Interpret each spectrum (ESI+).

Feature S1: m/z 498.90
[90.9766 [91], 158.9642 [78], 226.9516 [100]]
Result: Probably not a sample metabolite as such: salt cluster ion, C7H3O10F6Na6+. It comes off at 12.5 min.

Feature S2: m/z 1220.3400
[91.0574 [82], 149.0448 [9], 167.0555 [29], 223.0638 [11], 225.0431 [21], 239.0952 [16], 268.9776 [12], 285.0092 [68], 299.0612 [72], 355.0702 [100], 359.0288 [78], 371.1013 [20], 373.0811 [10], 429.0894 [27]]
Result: Reads as siloxane background ion. It comes off at 12.5 min.

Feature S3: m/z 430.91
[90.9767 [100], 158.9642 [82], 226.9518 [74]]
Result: Reads as inorganic or metal-containing ion. It comes off at 12.5 min.

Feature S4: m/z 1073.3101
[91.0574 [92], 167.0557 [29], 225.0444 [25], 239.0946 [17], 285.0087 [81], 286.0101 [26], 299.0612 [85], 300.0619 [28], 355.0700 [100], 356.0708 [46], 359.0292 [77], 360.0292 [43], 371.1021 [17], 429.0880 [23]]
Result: Reads as siloxane background ion. It comes off at 12.5 min.

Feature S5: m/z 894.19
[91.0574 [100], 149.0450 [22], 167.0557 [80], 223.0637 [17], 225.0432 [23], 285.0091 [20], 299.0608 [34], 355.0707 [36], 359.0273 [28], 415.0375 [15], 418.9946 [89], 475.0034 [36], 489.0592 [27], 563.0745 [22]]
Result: Reads as siloxane background ion. It comes off at 12.5 min.

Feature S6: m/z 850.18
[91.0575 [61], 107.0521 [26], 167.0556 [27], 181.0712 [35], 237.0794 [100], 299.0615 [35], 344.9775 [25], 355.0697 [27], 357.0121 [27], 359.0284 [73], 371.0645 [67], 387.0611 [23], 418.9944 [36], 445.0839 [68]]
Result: Reads as siloxane background ion. A better scan would help confirm this. It comes off at 12.6 min.

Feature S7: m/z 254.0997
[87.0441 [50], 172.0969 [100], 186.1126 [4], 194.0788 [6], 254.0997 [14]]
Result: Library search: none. Formula: undetermined. By mass alone: 172.0969 C8H14NO3+, 87.0441 C4H7O2+. It comes off at 12.6 min.

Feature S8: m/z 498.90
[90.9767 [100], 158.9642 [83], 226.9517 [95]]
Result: Probably not a sample metabolite as such: salt cluster ion, C7H3O10F6Na6+. It comes off at 12.6 min.

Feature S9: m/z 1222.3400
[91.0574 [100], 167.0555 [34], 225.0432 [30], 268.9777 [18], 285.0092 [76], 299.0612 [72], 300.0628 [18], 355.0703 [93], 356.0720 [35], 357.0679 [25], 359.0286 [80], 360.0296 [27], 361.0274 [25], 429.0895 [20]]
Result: Reads as siloxane background ion. It comes off at 12.6 min.

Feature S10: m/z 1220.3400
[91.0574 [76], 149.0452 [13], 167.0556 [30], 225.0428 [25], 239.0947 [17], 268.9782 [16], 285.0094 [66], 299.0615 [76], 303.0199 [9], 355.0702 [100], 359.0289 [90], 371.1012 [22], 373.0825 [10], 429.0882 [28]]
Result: Reads as siloxane background ion. It comes off at 12.6 min.

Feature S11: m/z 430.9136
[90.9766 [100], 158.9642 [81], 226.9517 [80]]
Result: Probably not a sample metabolite as such: salt cluster ion, C6H6O12Na7+. It comes off at 12.6 min.

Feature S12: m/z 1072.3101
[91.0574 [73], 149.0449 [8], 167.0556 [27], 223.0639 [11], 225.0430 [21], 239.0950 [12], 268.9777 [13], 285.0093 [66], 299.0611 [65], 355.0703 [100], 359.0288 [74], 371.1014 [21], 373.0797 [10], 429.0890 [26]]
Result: Reads as siloxane background ion. It comes off at 12.6 min.

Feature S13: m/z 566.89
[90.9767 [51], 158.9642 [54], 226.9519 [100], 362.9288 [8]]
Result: Reads as inorganic or metal-containing ion. It comes off at 12.7 min.

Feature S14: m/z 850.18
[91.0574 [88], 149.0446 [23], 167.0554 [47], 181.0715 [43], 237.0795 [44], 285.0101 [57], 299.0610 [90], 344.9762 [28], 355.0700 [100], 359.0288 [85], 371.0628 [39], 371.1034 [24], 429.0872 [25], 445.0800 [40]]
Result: Reads as siloxane background ion. It comes off at 12.7 min.

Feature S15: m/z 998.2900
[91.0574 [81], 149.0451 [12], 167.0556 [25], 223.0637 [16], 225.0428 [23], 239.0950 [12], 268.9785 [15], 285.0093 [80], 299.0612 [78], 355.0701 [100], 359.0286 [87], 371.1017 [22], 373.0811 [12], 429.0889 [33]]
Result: Reads as siloxane background ion. It comes off at 12.7 min.

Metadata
Source given for the study: environmental samples
Instrument: Q Exactive
Study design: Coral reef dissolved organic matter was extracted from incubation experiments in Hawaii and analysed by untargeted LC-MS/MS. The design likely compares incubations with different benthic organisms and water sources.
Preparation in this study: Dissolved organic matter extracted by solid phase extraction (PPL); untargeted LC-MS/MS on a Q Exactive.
Sample: material: coral reef dissolved organic matter (PPL extract); setting: coral reef incubation experiment; extract: solid phase extraction PPL
Dataset: Coral reef DOM - REACTOME Hawaii 2017
Repository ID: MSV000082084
